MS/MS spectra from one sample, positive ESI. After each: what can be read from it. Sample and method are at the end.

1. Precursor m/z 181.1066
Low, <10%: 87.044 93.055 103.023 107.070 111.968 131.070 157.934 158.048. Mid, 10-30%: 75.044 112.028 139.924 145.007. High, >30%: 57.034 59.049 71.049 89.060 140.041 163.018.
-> Likely formula C7H16O5 ([M+H]+, ion C7H17O5+). Some main peaks are unassigned, so the spectrum may be mixed. Retention time: 1.6 min.

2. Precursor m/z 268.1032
Low, <10%: 117.055 [C5H9O3+] 149.012. Mid, 10-30%: 136.062 [C5H6N5+] 177.007. High, >30%: 152.057 [C5H6N5O+].
-> Tentatively 2'-Deoxyguanosine, N=c1nc(O)c2ncn(C3CC(O)C(CO)O3)c2[nH]1 or a related isomer (C10H13N5O4, [M+H]+). Retention time: 2.0 min.
Possible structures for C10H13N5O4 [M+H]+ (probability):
- 2'-Deoxyguanosine, N=c1nc(O)c2ncn(C3CC(O)C(CO)O3)c2[nH]1, p=0.38
- not listed, p=0.62

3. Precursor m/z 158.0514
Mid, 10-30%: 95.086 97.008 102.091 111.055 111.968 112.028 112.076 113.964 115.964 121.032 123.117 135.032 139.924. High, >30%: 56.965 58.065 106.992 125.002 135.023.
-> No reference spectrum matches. No confident formula. Small ions: 112.076 C6H10NO+, 111.055 C5H7N2O+. Retention time: 1.8 min.

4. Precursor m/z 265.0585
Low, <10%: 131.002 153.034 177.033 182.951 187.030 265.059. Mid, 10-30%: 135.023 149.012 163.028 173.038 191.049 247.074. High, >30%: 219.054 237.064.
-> Likely metal adduct ion. Retention time: 1.8 min.

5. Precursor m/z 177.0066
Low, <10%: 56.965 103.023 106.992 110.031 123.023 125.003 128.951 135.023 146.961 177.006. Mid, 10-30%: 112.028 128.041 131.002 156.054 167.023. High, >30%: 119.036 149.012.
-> Likely metal adduct ion. This scan alone may not settle the call. Retention time: 1.9 min.

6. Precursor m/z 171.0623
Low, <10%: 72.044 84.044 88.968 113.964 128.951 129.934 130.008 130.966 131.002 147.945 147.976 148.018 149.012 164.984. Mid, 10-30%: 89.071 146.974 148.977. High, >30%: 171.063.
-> Tentative composition C6H12NaO4+. Another ion of the same compound would help confirm this. Retention time: 1.7 min.

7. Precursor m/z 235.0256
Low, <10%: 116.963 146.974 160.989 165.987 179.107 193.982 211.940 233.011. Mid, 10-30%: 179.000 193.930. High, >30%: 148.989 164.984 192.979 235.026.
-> Probably not a sample metabolite as such: iron adduct ion, FeC7H15O5+. This scan alone may not settle the call. Retention time: 1.8 min.

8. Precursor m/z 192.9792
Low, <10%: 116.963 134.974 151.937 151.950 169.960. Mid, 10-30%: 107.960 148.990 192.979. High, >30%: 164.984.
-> Likely inorganic or metal-containing ion. Retention time: 1.9 min.

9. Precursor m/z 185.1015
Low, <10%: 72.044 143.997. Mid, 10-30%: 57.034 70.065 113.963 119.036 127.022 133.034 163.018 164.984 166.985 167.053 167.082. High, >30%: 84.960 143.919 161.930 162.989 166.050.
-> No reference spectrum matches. No confident formula. Small ions: 72.044 C3H6NO+, 57.034 C3H5O+. Retention time: 1.8 min.

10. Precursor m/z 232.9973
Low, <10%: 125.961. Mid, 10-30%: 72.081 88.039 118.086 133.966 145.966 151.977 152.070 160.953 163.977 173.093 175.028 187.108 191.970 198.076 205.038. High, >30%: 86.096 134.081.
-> Likely inorganic or metal-containing ion. This scan alone may not settle the call. Retention time: 1.7 min.

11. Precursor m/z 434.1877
Low, <10%: 70.065 [C4H8N+] 127.087 [C6H11N2O+] 235.057 240.170 [C12H22N3O2+] 257.197 [C12H25N4O2+] 272.143 [C12H22N3O2S+] 304.115 [C12H22N3O2S2+] 374.167 [C15H28N5O2S2+ (C2H4O2 lost)] 375.151 [C15H27N4O3S2+ (C2H5NO lost)] 417.161 [C17H29N4O4S2+ (NH3 lost)]. Mid, 10-30%: 72.081 [C4H10N+] 201.069 306.130 [C12H24N3O2S2+] 392.178 [C15H30N5O3S2+ (C2H2O lost)] 416.178 [C17H30N5O3S2+ (H2O lost)]. High, >30%: 169.097 [C8H13N2O2+] 323.157 [C12H27N4O2S2+] 434.189 [C17H32N5O4S2+ precursor].
-> Likely formula C17H31N5O4S2 ([M+H]+, ion C17H32N5O4S2+). This scan alone may not settle the call. Retention time: 1.6 min.

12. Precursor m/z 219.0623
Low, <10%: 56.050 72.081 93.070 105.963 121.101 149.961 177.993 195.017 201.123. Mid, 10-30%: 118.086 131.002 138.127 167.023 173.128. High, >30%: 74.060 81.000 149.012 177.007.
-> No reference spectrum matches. No confident formula. Small ions: 93.070 C7H9+, 74.060 C3H8NO+, 56.050 C3H6N+. Retention time: 1.7 min.

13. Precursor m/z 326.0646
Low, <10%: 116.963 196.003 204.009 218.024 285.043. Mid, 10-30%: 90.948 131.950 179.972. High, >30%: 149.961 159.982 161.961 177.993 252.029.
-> Probably not a sample metabolite as such: iron adduct ion, FeC10H22O8+. Retention time: 1.8 min.

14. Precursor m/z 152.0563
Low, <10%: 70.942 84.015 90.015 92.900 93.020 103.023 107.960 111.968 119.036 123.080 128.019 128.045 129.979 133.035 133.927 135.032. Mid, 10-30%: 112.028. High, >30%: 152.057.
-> Likely inorganic or metal-containing ion. This scan alone may not settle the call. Retention time: 1.7 min.

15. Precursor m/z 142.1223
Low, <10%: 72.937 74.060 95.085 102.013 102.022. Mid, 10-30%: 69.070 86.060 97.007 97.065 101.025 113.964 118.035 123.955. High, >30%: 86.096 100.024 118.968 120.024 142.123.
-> Tentative composition C8H16NO+. Some main peaks are unassigned, so the spectrum may be mixed. Retention time: 1.7 min.

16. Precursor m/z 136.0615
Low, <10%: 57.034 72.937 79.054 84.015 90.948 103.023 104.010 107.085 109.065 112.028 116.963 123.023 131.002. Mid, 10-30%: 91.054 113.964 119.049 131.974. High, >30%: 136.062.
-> Tentative composition C5H6N5+. This scan alone may not settle the call. Retention time: 1.6 min.

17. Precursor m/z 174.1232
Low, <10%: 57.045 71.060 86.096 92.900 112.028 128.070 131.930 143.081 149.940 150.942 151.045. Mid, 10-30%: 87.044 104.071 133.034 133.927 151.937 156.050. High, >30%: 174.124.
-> Likely formula C7H15N3O2 ([M+H]+, ion C7H16N3O2+). Retention time: 1.7 min.

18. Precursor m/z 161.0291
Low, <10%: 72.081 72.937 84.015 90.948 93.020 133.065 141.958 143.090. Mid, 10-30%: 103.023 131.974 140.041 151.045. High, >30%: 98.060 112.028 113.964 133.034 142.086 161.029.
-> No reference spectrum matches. No confident formula. Neutral losses: CO to 133.034. Retention time: 1.7 min.

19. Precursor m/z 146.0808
Low, <10%: 57.034 [C3H5O+ (C3H7NO2 lost)] 61.011 64.928 75.044 [C3H7O2+ (C3H5NO lost)] 86.096 87.044 [C4H7O2+ (C2H5NO lost)] 100.112 103.022 120.024 128.107. Mid, 10-30%: 121.966 122.019. High, >30%: 86.060 [C4H8NO+ (C2H4O2 lost)] 123.964.
-> Tentative composition C6H12NO3+. Retention time: 1.8 min.

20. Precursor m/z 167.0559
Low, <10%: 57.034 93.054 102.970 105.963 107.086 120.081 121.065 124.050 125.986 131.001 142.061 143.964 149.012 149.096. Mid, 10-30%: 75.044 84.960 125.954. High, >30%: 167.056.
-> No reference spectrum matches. No confident formula. Neutral losses: HNCO to 124.050. Small ions: 124.050 C5H6N3O+, 121.065 C8H9O+, 93.054 C3H9O3+, 75.044 C3H7O2+, 57.034 C3H5O+. Retention time: 1.9 min.

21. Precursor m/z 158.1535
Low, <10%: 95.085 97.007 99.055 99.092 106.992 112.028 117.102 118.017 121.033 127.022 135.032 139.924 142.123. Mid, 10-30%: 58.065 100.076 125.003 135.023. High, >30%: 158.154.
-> Tentative composition C9H20NO+. Retention time: 1.8 min.

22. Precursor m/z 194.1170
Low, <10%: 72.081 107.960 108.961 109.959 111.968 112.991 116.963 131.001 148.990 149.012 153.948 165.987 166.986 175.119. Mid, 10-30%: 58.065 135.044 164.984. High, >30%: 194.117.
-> Tentative composition C11H16NO2+. Retention time: 1.8 min.

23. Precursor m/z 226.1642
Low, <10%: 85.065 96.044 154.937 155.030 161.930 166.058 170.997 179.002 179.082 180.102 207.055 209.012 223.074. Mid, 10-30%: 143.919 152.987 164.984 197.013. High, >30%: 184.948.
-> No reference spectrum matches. No confident formula. Retention time: 1.6 min.

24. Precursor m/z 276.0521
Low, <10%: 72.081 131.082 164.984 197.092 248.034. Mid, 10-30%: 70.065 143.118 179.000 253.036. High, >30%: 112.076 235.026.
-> Likely metal adduct ion. Retention time: 1.9 min.

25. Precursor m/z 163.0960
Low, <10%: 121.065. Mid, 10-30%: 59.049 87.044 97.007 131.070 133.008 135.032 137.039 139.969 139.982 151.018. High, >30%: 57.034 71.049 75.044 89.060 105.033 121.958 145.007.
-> Tentative composition C7H15O4+. Retention time: 1.8 min.

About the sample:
Organism: Varecia variegata
Instrument: Q Exactive
Preparation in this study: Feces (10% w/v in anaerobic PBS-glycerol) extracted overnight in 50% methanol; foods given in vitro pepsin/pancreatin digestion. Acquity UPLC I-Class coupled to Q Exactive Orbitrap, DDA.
Extract: 50% methanol
Material: feces
Method: LC-MS/MS, Q Exactive, DDA
Study: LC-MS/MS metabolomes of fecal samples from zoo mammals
Tags: Feces
